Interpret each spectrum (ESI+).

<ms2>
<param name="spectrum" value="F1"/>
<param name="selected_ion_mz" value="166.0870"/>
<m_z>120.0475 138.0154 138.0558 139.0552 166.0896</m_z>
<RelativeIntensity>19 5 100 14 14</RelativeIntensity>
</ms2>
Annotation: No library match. Tentative formulas, best first: C9H12NO2+, score 0.11. Mass differences fit C2H4 to 138.0558. Retention time: 772 s.

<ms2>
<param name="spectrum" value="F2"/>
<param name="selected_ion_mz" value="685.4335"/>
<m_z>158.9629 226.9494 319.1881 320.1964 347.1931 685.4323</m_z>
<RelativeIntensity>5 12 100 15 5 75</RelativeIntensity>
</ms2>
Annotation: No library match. Tentative formulas, best first: C37H67O7P2+, score 0.11. Retention time: 721 s.

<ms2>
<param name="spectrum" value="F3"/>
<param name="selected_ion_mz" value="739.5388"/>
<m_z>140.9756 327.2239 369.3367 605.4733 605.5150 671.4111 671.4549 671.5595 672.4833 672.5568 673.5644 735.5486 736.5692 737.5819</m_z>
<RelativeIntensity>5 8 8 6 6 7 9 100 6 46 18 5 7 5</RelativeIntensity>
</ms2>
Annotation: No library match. Tentative formulas, best first: C39H81O8P2+, score 0.15. Retention time: 654 s.

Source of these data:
Source given for the study: animalia
Instrument: maXis
Preparation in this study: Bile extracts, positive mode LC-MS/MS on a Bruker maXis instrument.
Material: bile
Method: positive mode LC-MS/MS, maXis
Dataset: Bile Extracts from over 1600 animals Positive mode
